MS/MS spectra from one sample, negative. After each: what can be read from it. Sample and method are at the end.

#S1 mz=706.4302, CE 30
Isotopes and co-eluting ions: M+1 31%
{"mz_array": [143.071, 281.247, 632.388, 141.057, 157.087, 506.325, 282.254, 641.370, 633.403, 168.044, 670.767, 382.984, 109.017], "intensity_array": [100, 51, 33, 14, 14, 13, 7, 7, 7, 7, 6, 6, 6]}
Fragments: 506.325 C25H49NO7P-, 157.087 C8H13O3-, 143.071 C7H11O3-, 141.057 C7H9O3-. Best ion formula, uncertain: C35H65NO11P-. Elutes at 3.6 min.

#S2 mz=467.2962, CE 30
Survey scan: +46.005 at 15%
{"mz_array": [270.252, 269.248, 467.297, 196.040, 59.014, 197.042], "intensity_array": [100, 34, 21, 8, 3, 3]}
The ion is C22H45NO7P-. The selected precursor is its M+1 isotope peak. Elutes at 3.6 min.

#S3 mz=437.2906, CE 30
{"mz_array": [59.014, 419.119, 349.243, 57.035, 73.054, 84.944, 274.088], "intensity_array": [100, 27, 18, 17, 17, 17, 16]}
Best ion formula, uncertain: C25H41O6-. This scan alone may not settle the call. (p = 0.77) The spectrum may be mixed. Elutes at 3.6 min.

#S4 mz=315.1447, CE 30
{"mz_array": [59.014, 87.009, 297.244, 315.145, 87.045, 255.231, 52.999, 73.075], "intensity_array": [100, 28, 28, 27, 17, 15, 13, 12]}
Best ion formula, uncertain: C15H23O7-. This scan alone may not settle the call. (p = 0.80) The spectrum may be mixed. Elutes at 3.6 min.

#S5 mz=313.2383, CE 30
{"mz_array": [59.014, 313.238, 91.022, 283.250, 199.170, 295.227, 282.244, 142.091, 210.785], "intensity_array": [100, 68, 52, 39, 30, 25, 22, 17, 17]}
The ion is C18H33O4-. This scan alone may not settle the call. (p = 0.97) The spectrum may be mixed. Elutes at 3.6 min.

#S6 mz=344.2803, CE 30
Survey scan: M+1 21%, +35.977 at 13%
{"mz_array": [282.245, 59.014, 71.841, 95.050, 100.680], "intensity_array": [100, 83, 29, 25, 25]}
Fragment formulas: 95.050 C6H7O-, 59.014 C2H3O2-. The ion is C19H38NO4-. Elutes at 3.6 min.

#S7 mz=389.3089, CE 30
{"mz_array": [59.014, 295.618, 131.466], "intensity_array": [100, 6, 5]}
The ion is C21H42NO5-. The selected precursor is its M+1 isotope peak. (p = 0.95) The spectrum may be mixed. Elutes at 3.6 min.

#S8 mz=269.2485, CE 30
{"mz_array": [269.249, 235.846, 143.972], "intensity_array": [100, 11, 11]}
Best ion formula, uncertain: C17H33O2-. This scan alone may not settle the call. The spectrum may be mixed. Elutes at 3.6 min.

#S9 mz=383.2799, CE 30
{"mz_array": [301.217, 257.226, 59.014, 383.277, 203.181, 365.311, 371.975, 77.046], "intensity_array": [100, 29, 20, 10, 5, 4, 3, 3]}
Best ion formula, uncertain: C22H39O5-. This scan alone may not settle the call. (p = 0.87) The spectrum may be mixed. Elutes at 3.6 min.

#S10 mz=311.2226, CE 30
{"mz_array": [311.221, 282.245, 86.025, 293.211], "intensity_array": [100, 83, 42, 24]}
Best ion formula, uncertain: C18H31O4-. The spectrum may be mixed. Elutes at 3.6 min.

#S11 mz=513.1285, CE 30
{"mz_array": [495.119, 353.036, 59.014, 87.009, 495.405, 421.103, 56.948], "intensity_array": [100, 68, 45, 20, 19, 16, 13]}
Neutral losses: H2O to 495.119. No formula scored well. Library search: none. The spectrum may be mixed. Elutes at 3.6 min.

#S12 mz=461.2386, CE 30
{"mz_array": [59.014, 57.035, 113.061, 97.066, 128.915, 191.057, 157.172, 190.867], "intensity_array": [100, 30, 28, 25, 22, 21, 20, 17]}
Fragments: 113.061 C6H9O2-, 59.014 C2H3O2-, 57.035 C3H5O-. Best ion formula, uncertain: C22H37O10-. (p = 0.57) The spectrum may be mixed. Elutes at 3.6 min.

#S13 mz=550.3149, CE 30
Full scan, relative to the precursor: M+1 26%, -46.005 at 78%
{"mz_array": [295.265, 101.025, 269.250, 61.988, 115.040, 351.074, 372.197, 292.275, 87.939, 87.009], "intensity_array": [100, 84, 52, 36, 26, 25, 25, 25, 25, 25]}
Best ion formula, uncertain: C26H49NO9P-. This ion alone may not settle the call. (p = 0.87). Elutes at 3.6 min.

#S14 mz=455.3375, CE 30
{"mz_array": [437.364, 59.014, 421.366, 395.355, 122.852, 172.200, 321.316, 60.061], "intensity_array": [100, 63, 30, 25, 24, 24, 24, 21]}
Best ion formula, uncertain: C26H47O6-. This ion alone may not settle the call. Much of the strong signal is not assigned to this ion. The spectrum may be mixed. Elutes at 3.6 min.

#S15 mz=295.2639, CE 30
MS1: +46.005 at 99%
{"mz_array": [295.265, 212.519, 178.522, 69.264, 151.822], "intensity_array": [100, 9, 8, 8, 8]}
Best ion formula, uncertain: C19H35O2-. This scan alone may not settle the call. Elutes at 3.6 min.

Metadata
Organism: Caenorhabditis elegans
Instrument: Thermo Orbitrap ID-X Tribrid
Preparation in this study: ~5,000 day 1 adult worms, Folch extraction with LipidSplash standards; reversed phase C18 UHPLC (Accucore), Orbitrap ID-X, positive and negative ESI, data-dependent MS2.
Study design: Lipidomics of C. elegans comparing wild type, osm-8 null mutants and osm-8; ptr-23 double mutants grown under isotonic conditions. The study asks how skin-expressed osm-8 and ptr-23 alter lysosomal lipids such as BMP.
Sample metadata: medium: NGM plates with OP50, 51 mM NaCl; genotype: osm-8(dr170) mutant; material: whole worms (day 1 adults); time: day 1 adult; method: negative mode lipidomics, C18
Title: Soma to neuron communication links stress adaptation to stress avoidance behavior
